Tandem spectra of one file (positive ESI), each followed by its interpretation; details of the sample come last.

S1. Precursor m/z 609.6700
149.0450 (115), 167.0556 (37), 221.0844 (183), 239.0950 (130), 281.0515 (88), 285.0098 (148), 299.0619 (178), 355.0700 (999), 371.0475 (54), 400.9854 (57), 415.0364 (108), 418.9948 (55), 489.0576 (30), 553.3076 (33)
Likely siloxane background ion. Retention 44.7 min.

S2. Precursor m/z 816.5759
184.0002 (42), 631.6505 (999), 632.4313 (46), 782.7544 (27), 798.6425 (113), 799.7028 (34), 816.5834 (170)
Composition C44H83NO10P+; not identified further. A better scan would help confirm this. Some main peaks are unassigned, so the spectrum may be mixed. Retention 41.1 min.

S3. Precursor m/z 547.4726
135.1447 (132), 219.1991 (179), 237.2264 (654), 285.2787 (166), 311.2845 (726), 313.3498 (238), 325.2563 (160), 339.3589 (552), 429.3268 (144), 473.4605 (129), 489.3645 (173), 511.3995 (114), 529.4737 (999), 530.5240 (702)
Composition C35H63O4+; not identified further. A better scan would help confirm this. Retention 42.6 min.

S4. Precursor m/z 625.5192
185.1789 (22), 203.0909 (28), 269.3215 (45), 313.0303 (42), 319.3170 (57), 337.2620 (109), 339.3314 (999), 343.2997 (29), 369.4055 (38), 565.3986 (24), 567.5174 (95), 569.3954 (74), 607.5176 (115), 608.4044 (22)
Tentative composition C41H69O4+. Some main peaks are unassigned, so the spectrum may be mixed. Retention 48.5 min.

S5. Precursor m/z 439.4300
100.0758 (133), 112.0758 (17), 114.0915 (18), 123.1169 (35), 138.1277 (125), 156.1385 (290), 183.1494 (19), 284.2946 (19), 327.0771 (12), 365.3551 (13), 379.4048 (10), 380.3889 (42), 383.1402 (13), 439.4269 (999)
Fragments with one fitting formula: 156.1385 C9H18NO+, 138.1277 C9H16N+, 123.1169 C9H15+, 114.0915 C6H12NO+, 112.0758 C6H10NO+, 100.0758 C5H10NO+. No formula scored well. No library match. Retention 39.6 min.

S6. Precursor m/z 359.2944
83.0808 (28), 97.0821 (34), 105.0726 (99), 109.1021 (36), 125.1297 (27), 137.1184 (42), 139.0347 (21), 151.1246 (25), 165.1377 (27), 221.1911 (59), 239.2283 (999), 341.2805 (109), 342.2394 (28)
Composition C24H39O2+; not identified further. A better scan would help confirm this. Some main peaks are unassigned, so the spectrum may be mixed. Retention 40.2 min.

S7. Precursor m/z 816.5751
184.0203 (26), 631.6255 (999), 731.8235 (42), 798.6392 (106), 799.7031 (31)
Likely the lipid PS 38:2 (C44H82NO10P, [M+H]+). A better scan would help confirm this. Retention 42.3 min.

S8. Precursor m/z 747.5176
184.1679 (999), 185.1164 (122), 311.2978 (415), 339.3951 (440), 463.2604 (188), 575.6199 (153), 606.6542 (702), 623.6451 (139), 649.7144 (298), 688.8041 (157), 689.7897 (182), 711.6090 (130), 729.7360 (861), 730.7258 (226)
Tentative composition C40H76O10P+. A better scan would help confirm this. Some main peaks are unassigned, so the spectrum may be mixed. Retention 45.0 min.

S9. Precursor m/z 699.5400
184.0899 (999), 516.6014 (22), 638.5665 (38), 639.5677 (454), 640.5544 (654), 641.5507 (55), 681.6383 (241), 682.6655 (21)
Tentative composition C45H71N4S+. Retention 48.5 min.
Peak assignments: 184.0899 C8H14N3S+; 640.5544 C44H70N3+ (loss of CHNS); 641.5507 C43H69N4+ (loss of C2H2S)

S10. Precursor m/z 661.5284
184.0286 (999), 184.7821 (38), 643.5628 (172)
Ranked ion formulas (unconfirmed): C36H74N2O6P+ 0.17. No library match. Retention 43.9 min.

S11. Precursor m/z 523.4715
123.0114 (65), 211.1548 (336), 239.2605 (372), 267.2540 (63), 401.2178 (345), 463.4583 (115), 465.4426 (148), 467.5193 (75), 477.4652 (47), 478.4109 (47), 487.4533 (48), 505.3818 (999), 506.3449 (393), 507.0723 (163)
Composition C33H63O4+; not identified further. A better scan would help confirm this. Retention 45.2 min.

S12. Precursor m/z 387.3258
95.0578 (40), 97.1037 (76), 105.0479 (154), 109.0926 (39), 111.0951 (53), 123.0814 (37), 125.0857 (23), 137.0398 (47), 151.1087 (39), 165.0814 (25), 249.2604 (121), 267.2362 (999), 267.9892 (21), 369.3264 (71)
Composition C26H43O2+; not identified further. A better scan would help confirm this. Some main peaks are unassigned, so the spectrum may be mixed. Retention 47.8 min.

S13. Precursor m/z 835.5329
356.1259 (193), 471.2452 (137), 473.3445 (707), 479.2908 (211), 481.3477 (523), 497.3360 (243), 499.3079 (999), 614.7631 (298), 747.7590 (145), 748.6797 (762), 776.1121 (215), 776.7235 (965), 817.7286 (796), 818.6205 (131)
Tentative composition C43H80O13P+. This ion alone may not settle the call. Retention 46.9 min.

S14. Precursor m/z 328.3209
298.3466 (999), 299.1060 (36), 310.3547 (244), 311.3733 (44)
Composition C20H42NO2+; not identified further. Some main peaks are unassigned, so the spectrum may be mixed. Retention 37.9 min.

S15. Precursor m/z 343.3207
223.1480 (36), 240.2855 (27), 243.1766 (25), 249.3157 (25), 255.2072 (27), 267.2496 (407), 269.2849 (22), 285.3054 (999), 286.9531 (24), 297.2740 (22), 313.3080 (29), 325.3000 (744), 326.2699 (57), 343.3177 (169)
Tentative composition C21H43O3+. A better scan would help confirm this. Some main peaks are unassigned, so the spectrum may be mixed. Retention 41.3 min.

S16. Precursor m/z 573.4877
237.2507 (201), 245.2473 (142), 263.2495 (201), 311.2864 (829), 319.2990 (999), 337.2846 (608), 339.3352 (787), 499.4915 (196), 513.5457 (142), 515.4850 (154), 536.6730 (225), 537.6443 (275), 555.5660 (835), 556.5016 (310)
Tentative composition C37H65O4+. Retention 44.3 min.

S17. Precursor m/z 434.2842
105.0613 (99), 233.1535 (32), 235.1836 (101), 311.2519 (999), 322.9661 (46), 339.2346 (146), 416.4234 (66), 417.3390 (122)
Ranked ion formulas (unconfirmed): C24H40N3O2S+ 0.09. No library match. Retention 43.7 min.

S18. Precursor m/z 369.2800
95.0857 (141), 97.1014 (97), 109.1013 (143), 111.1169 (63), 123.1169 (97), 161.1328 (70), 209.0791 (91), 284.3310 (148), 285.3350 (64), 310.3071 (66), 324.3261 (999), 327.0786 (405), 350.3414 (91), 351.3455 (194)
Fragments with one fitting formula: 161.1328 C12H17+, 123.1169 C9H15+, 111.1169 C8H15+, 109.1013 C8H13+, 97.1014 C7H13+, 95.0857 C7H11+. No formula scored well. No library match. Retention 40.2 min.

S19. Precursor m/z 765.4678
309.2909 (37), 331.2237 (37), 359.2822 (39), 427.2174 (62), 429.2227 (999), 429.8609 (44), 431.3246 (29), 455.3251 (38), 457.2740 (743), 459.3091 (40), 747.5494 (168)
Composition C40H71NaO10P+; not identified further. A better scan would help confirm this. Retention 38.9 min.

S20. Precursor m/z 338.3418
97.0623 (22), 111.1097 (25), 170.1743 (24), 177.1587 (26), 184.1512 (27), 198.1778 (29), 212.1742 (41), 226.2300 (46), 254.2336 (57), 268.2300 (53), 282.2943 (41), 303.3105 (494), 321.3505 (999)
Composition C22H44NO+; not identified further. A better scan would help confirm this. Some main peaks are unassigned, so the spectrum may be mixed. Retention 40.9 min.

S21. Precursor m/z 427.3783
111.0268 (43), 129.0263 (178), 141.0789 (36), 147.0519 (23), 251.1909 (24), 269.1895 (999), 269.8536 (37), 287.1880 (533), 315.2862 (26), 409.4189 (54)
Composition C26H51O4+; not identified further. A better scan would help confirm this. Some main peaks are unassigned, so the spectrum may be mixed. Retention 48.8 min.

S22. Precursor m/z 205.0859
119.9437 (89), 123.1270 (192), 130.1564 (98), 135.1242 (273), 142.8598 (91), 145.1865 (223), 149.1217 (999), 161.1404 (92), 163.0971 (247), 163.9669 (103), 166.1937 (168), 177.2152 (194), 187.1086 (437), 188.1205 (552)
Tentative composition C12H13O3+. A better scan would help confirm this. Some main peaks are unassigned, so the spectrum may be mixed. Retention 40.5 min.

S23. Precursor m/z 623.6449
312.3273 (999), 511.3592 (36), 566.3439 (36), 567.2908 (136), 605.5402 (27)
The ion at 312.3273 would be the monomer if this is a proton-bound dimer. Ranked ion formulas (unconfirmed): C40H83N2O2+ 0.24. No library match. Retention 42.2 min.

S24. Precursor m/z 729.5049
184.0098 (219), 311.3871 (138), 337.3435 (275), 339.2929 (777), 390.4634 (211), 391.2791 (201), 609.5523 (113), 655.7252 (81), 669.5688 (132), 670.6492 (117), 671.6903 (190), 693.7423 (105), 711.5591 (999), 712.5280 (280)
Composition C40H74O9P+; not identified further. A better scan would help confirm this. Some main peaks are unassigned, so the spectrum may be mixed. Retention 46.5 min.

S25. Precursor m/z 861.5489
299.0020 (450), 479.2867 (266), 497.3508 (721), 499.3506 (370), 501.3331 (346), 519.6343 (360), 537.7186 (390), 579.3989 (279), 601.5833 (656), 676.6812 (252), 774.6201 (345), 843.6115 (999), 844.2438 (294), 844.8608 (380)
Tentative composition C45H82O13P+. This ion alone may not settle the call. Retention 48.7 min.

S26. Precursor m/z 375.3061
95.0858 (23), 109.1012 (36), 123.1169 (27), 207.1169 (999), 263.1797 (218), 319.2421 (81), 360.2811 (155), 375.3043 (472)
Tentative composition C28H39+. Retention 39.5 min.
Peak assignments: 207.1169 C16H15+ (loss of C12H24); 263.1797 C20H23+ (loss of C8H16); 319.2421 C24H31+ (loss of C4H8); 360.2811 C27H36+•; 375.3043 C28H39+ precursor

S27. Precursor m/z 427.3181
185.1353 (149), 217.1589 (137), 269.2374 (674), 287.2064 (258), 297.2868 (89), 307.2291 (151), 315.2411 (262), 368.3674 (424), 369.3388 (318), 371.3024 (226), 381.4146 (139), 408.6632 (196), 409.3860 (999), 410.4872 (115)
Tentative composition C26H44NaO3+. This ion alone may not settle the call. Retention 47.3 min.

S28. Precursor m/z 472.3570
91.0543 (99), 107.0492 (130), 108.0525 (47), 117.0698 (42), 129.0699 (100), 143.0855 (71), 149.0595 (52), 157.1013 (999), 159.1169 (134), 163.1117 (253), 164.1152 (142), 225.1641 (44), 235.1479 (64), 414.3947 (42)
Ranked ion formulas (unconfirmed): C33H46NO+ 0.54; C25H50N3O3S+ 0.12. Under C33H46NO+: main product ions: 235.1479 C18H19+, 225.1641 C17H21+, 163.1117 C11H15O+, 159.1169 C12H15+, 157.1013 C12H13+, 143.0855 C11H11+, 129.0699 C10H9+, 117.0698 C9H9+, 107.0492 C7H7O+, 91.0543 C7H7+. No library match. Retention 46.4 min.

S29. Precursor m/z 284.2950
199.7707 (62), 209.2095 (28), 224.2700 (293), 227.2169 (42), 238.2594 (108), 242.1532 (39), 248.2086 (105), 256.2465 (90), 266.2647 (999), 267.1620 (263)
Tentative composition C18H38NO+. Retention 42.7 min.

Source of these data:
Organism or sample type: Homo sapiens
Instrument: LTQ Orbitrap Velos
Method: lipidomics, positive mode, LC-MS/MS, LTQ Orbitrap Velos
Material: primary human airway epithelial cells
Extract: MPLEx chloroform/methanol, lipid phase
Time: 36 h
Treatment: mock infection
Title: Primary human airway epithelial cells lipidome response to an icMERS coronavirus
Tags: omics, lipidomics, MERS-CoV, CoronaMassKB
